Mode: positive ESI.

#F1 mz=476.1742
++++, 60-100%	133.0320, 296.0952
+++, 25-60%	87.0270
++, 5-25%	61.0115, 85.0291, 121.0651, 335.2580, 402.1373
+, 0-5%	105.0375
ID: Ranked ion formulas (unconfirmed): C24H30NO7S+, score 0.71. If C24H30NO7S+: main product ions: 402.1373 C21H24NO5S+, 296.0952 C14H18NO4S+, 133.0320 C5H9O2S+, 121.0651 C8H9O+, 105.0375 C4H9OS+, 87.0270 C4H7S+, 85.0291 C4H5O2+, 61.0115 C2H5S+. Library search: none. CE 27.5.

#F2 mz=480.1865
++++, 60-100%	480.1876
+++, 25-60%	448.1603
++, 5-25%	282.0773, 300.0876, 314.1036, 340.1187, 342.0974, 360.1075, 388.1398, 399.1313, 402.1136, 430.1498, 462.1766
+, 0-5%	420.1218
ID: Mass differences fit H2O to 462.1766, CH4O to 448.1603. No formula scored well. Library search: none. CE 27.5.

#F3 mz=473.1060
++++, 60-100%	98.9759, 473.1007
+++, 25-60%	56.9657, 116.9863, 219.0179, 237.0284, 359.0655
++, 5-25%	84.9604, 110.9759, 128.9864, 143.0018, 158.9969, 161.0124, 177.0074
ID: No formula scored well. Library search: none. CE 27.5.

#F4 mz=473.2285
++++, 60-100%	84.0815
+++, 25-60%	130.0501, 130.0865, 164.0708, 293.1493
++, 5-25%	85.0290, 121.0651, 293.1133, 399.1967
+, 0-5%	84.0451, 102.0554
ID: By mass alone: 130.0865 C6H12NO2+, 130.0501 C5H8NO3+, 121.0651 C8H9O+, 85.0290 C4H5O2+, 84.0815 C5H10N+. Commonly read as 84.0815 (lysine or pipecolate immonium), though other structures fit. No formula scored well. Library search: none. CE 27.5.

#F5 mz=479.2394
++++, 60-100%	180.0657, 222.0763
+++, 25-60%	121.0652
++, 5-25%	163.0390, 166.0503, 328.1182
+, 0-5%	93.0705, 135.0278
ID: Tentative composition C24H35N2O8+. Estimated probability 0.57. CE 27.5.
Peaks:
  93.0705 C7H9+
  121.0652 C8H9O+
  163.0390 C9H7O3+
  166.0503 C8H8NO3+
  180.0657 C9H10NO3+
  222.0763 C11H12NO4+

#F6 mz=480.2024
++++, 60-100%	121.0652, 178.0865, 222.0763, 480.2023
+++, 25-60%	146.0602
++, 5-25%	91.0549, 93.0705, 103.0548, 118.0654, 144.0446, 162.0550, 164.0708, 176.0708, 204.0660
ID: C27H30NO7+; most likely C27H29NO7 as [M+H]+. No structure assigned. Estimated probability 0.86. CE 27.5.
Peaks:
  91.0549 C7H7+
  93.0705 C7H9+
  103.0548 C8H7+
  118.0654 C8H8N+
  121.0652 C8H9O+
  144.0446 C9H6NO+
  146.0602 C9H8NO+
  162.0550 C9H8NO2+
  164.0708 C9H10NO2+
  176.0708 C10H10NO2+
  178.0865 C10H12NO2+
  204.0660 C11H10NO3+
  222.0763 C11H12NO4+
  480.2023 C27H30NO7+ (precursor)

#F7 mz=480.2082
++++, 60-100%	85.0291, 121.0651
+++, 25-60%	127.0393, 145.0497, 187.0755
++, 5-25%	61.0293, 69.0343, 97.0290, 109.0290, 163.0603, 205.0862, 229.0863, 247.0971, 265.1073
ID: Tentatively OCC1OC(OCCc2ccc(OC3OC(CO)C(O)C(O)C3O)cc2)C(O)C(O)C1O or a related isomer (C20H30O12, [M+NH4]+). Estimated probability 0.50. CE 27.5.
Peaks:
  61.0293 C2H5O2+
  69.0343 C4H5O+
  85.0291 C4H5O2+
  97.0290 C5H5O2+
  109.0290 C6H5O2+
  121.0651 C8H9O+
  127.0393 C6H7O3+
  145.0497 C6H9O4+
  163.0603 C6H11O5+
  187.0755 C12H11O2+
  205.0862 C12H13O3+
  229.0863 C14H13O3+
  247.0971 C14H15O4+

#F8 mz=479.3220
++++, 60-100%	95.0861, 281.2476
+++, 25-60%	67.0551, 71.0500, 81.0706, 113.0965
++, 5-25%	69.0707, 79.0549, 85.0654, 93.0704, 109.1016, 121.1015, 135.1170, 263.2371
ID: Ranked ion formulas (unconfirmed): C24H47O9+, score 0.72. The first would be C24H46O9 as [M+H]+. If C24H47O9+: assigned ions: 281.2476 C18H33O2+, 263.2371 C18H31O+, 135.1170 C10H15+, 121.1015 C9H13+, 113.0965 C7H13O+, 109.1016 C8H13+, 95.0861 C7H11+, 93.0704 C7H9+, 85.0654 C5H9O+, 81.0706 C6H9+, 79.0549 C6H7+, 71.0500 C4H7O+, 69.0707 C5H9+, 67.0551 C5H7+. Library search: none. CE 27.5.

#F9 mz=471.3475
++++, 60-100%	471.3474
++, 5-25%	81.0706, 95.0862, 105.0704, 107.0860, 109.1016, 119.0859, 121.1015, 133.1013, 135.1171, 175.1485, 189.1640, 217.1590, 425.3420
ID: Likely enoxolone, CC1(C(=O)O)CCC2(C)CCC3(C)C(=CC(=O)C4C5(C)CCC(O)C(C)(C)C5CCC43C)C2C1 (C30H46O4, [M+H]+). Likely class: Prenol lipids. Estimated probability 0.84. CE 27.5.
Peaks:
  81.0706 C6H9+
  95.0862 C7H11+
  105.0704 C8H9+
  107.0860 C8H11+
  109.1016 C8H13+
  119.0859 C9H11+
  121.1015 C9H13+
  133.1013 C10H13+
  135.1171 C10H15+
  175.1485 C13H19+
  189.1640 C14H21+
  217.1590 C15H21O+
  425.3420 C29H45O2+ (CH2O2 lost)
  471.3474 C30H47O4+ (precursor)
Chance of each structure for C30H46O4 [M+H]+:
  enoxolone, CC1(C(=O)O)CCC2(C)CCC3(C)C(=CC(=O)C4C5(C)CCC(O)C(C)(C)C5CCC43C)C2C1 84%
  something else 16%

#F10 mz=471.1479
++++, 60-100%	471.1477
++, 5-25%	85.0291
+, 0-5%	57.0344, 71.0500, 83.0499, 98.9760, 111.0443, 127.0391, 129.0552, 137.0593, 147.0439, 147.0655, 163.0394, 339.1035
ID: Tentative composition C19H28NaO12+. Estimated probability 0.61. CE 27.5.
Peaks:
  57.0344 C3H5O+
  71.0500 C4H7O+
  83.0499 C5H7O+
  85.0291 C4H5O2+
  111.0443 C6H7O2+
  127.0391 C6H7O3+
  129.0552 C6H9O3+
  137.0593 C8H9O2+
  147.0439 C9H7O2+
  147.0655 C6H11O4+
  163.0394 C9H7O3+
  471.1477 C19H28NaO12+ (precursor)

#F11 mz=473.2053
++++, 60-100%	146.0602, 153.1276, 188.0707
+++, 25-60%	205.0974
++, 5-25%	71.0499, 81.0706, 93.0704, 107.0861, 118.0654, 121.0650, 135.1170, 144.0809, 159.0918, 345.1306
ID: By mass alone: 159.0918 C10H11N2+, 153.1276 C10H17O+, 144.0809 C10H10N+, 135.1170 C10H15+, 121.0650 C8H9O+, 118.0654 C8H8N+, 107.0861 C8H11+, 93.0704 C7H9+, 81.0706 C6H9+. No formula scored well. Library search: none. CE 27.5.

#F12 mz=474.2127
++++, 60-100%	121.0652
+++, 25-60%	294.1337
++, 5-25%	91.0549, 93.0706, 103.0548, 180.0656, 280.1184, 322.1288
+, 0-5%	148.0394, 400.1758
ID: C25H32NO8+; most likely C25H31NO8 as [M+H]+. No structure assigned. Estimated probability 0.85. CE 27.5.
Peaks:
  91.0549 C7H7+
  93.0706 C7H9+
  103.0548 C8H7+
  121.0652 C8H9O+
  148.0394 C8H6NO2+
  180.0656 C9H10NO3+
  280.1184 C14H18NO5+
  294.1337 C15H20NO5+
  322.1288 C16H20NO6+
  400.1758 C22H26NO6+ (C3H6O2 lost)

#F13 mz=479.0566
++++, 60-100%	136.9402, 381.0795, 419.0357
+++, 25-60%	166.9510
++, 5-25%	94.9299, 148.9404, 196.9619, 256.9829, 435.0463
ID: Reads as inorganic or metal-containing ion. Estimated probability 0.80. CE 27.5.

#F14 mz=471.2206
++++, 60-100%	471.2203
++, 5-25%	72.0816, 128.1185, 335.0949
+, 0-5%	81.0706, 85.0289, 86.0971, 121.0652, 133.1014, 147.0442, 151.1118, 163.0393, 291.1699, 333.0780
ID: By mass alone: 151.1118 C10H15O+, 133.1014 C10H13+, 128.1185 C6H14N3+, 121.0652 C8H9O+, 86.0971 C5H12N+, 85.0289 C4H5O2+, 81.0706 C6H9+. No formula scored well. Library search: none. CE 27.5.

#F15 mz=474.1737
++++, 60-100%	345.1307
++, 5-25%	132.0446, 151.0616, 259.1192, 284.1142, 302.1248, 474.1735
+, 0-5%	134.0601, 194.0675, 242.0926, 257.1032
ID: Likely Folinic acid, Nc1nc(=O)c2c([nH]1)NCC(CNc1ccc(C(=O)NC(CCC(=O)O)C(=O)O)cc1)N2C=O (C20H23N7O7, [M+H]+). Estimated probability 0.71. CE 27.5.
Peaks:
  132.0446 C8H6NO+
  134.0601 C8H8NO+
  151.0616 C6H7N4O+
  194.0675 C7H8N5O2+ (piece *C1CNc2[nH]c(N)nc(=O)c2N1C=O)
  242.0926 C13H12N3O2+
  345.1307 C15H17N6O4+
  474.1735 C20H24N7O7+ (precursor)
Chance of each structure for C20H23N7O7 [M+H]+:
  Folinic acid, Nc1nc(=O)c2c([nH]1)NCC(CNc1ccc(C(=O)NC(CCC(=O)O)C(=O)O)cc1)N2C=O 71%
  something else 29%

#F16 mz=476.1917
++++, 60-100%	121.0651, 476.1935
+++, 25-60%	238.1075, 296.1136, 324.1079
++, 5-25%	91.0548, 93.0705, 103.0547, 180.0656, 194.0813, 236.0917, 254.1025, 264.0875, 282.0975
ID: Tentative composition C24H30NO9+. Estimated probability 0.63. CE 27.5.
Peaks:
  91.0548 C7H7+
  93.0705 C7H9+
  103.0547 C8H7+
  121.0651 C8H9O+
  180.0656 C9H10NO3+
  194.0813 C10H12NO3+
  236.0917 C12H14NO4+
  238.1075 C12H16NO4+
  254.1025 C12H16NO5+
  264.0875 C13H14NO5+
  282.0975 C13H16NO6+
  296.1136 C14H18NO6+
  324.1079 C15H18NO7+
  476.1935 C24H30NO9+ (precursor)

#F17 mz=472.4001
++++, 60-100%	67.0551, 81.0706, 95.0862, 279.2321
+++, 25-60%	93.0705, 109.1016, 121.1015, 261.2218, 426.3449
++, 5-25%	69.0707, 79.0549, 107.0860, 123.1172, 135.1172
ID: C27H54NO5+; most likely C27H50O5 as [M+NH4]+. No structure assigned. Estimated probability 0.70. CE 27.5.
Peaks:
  67.0551 C5H7+
  69.0707 C5H9+
  79.0549 C6H7+
  81.0706 C6H9+
  93.0705 C7H9+
  95.0862 C7H11+
  107.0860 C8H11+
  109.1016 C8H13+
  121.1015 C9H13+
  123.1172 C9H15+
  135.1172 C10H15+

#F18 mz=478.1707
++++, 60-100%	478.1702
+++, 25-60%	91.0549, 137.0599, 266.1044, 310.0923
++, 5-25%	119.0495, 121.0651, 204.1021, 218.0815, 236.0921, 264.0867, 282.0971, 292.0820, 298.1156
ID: Tentative composition C23H28NO10+. Estimated probability 0.76. CE 27.5.
Peaks:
  91.0549 C7H7+
  119.0495 C8H7O+
  121.0651 C8H9O+
  137.0599 C8H9O2+
  204.1021 C12H14NO2+
  218.0815 C12H12NO3+
  236.0921 C12H14NO4+
  264.0867 C13H14NO5+
  282.0971 C13H16NO6+
  292.0820 C14H14NO6+
  310.0923 C14H16NO7+
  478.1702 C23H28NO10+ (precursor)

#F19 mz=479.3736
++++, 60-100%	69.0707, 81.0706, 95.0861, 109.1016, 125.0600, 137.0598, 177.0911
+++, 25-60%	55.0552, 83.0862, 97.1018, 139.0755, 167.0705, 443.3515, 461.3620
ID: C29H51O5+; most likely C29H50O5 as [M+H]+. No structure assigned. Estimated probability 0.78. CE 27.5.
Peaks:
  55.0552 C4H7+
  69.0707 C5H9+
  81.0706 C6H9+
  83.0862 C6H11+
  95.0861 C7H11+
  97.1018 C7H13+
  109.1016 C8H13+
  125.0600 C7H9O2+
  137.0598 C8H9O2+
  139.0755 C8H11O2+
  167.0705 C9H11O3+
  177.0911 C11H13O2+

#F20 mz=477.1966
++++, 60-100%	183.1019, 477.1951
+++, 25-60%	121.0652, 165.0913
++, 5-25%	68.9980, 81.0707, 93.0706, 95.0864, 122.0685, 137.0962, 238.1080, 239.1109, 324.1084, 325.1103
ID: Tentative composition C21H33O12+. Estimated probability 0.86. CE 27.5.
Peaks:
  68.9980 C3HO2+
  81.0707 C6H9+
  93.0706 C7H9+
  95.0864 C7H11+
  121.0652 C8H9O+
  137.0962 C9H13O+
  165.0913 C10H13O2+
  183.1019 C10H15O3+
  477.1951 C21H33O12+ (precursor)

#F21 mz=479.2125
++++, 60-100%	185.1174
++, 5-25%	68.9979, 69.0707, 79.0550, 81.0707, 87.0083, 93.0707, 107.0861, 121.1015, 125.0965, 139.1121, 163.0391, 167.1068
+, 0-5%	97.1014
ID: Tentative composition C21H35O12+. Estimated probability 0.83. CE 27.5.
Peaks:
  68.9979 C3HO2+
  69.0707 C5H9+
  79.0550 C6H7+
  81.0707 C6H9+
  87.0083 C3H3O3+
  93.0707 C7H9+
  97.1014 C7H13+
  107.0861 C8H11+
  121.1015 C9H13+
  125.0965 C8H13O+
  139.1121 C9H15O+
  163.0391 C9H7O3+
  167.1068 C10H15O2+
  185.1174 C10H17O3+

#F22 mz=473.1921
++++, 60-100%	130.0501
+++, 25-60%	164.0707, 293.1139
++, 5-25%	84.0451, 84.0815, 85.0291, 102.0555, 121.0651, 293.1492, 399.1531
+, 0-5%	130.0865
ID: Ranked ion formulas (unconfirmed): C24H29N2O8+, score 0.85. If C24H29N2O8+: main product ions: 293.1139 C14H17N2O5+, 164.0707 C9H10NO2+, 130.0865 C6H12NO2+, 130.0501 C5H8NO3+, 121.0651 C8H9O+, 102.0555 C4H8NO2+, 85.0291 C4H5O2+, 84.0815 C5H10N+, 84.0451 C4H6NO+. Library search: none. CE 27.5.

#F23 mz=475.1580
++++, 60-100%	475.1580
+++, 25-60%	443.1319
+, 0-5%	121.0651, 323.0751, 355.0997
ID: C22H28NaO10+; most likely C22H28O10 as [M+Na]+. No structure assigned. Estimated probability 0.85. CE 27.5.
Peaks:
  121.0651 C8H9O+
  323.0751 C13H16NaO8+
  355.0997 C14H20NaO9+
  443.1319 C21H24NaO9+ (CH4O lost)
  475.1580 C22H28NaO10+ (precursor)

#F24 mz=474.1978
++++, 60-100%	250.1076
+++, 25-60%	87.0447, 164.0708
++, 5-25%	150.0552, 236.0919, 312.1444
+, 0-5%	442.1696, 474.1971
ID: Ranked ion formulas (unconfirmed): C21H32NO11+, score 0.88. The first would be C21H28O11 as [M+NH4]+. If C21H32NO11+: main product ions: 312.1444 C15H22NO6+, 250.1076 C13H16NO4+, 236.0919 C12H14NO4+, 164.0708 C9H10NO2+, 150.0552 C8H8NO2+, 87.0447 C4H7O2+. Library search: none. CE 27.5.

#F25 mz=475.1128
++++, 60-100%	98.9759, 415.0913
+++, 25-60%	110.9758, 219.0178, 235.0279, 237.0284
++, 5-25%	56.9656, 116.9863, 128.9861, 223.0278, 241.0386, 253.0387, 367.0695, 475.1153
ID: Reads as calcium adduct ion (CaC18H27O12+). Estimated probability 0.82. CE 27.5.

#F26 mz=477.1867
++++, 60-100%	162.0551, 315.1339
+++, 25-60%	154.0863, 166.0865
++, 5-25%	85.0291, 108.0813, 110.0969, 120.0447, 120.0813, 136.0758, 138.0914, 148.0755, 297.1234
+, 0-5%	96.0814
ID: Mass differences fit C6H10O5 to 315.1339, C6H12O6 to 297.1234. Ranked ion formulas (unconfirmed): C23H29N2O9+, score 0.63. The first would be C23H28N2O9 as [M+H]+. If C23H29N2O9+: fragment formulas: 315.1339 C17H19N2O4+, 297.1234 C17H17N2O3+, 166.0865 C9H12NO2+, 162.0551 C9H8NO2+, 154.0863 C8H12NO2+, 148.0755 C9H10NO+, 138.0914 C8H12NO+, 136.0758 C8H10NO+, 120.0813 C8H10N+, 120.0447 C7H6NO+, 110.0969 C7H12N+, 108.0813 C7H10N+, 96.0814 C6H10N+, 85.0291 C4H5O2+. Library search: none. CE 27.5.

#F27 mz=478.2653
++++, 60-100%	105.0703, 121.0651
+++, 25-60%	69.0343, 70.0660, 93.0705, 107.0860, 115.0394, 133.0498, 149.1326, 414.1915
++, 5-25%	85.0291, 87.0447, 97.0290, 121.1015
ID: Ranked ion formulas (unconfirmed): C22H40NO10+, score 0.77. If C22H40NO10+: fragments: 149.1326 C11H17+, 133.0498 C5H9O4+, 121.1015 C9H13+, 121.0651 C8H9O+, 115.0394 C5H7O3+, 107.0860 C8H11+, 105.0703 C8H9+, 97.0290 C5H5O2+, 93.0705 C7H9+, 87.0447 C4H7O2+, 85.0291 C4H5O2+, 69.0343 C4H5O+. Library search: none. CE 27.5.

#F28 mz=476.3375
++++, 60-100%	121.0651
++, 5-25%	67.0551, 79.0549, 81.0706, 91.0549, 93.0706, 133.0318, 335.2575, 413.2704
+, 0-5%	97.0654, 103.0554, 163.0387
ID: Tentative composition C28H46NO5+. Estimated probability 0.89. CE 27.5.
Peaks:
  67.0551 C5H7+
  79.0549 C6H7+
  81.0706 C6H9+
  91.0549 C7H7+
  93.0706 C7H9+
  97.0654 C6H9O+
  103.0554 C8H7+
  121.0651 C8H9O+
  163.0387 C9H7O3+
  413.2704 C26H37O4+ (C2H9NO lost)

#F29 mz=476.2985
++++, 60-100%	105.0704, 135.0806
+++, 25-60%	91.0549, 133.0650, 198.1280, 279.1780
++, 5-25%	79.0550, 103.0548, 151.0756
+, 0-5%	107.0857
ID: By mass alone: 135.0806 C9H11O+, 105.0704 C8H9+, 103.0548 C8H7+, 91.0549 C7H7+. Commonly read as 91.0549 (benzyl or tropylium), though other structures fit. No formula scored well. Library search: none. CE 27.5.

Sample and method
Study organism: Osmanthus fragrans
Mass spectrometer: Q Exactive
Dataset: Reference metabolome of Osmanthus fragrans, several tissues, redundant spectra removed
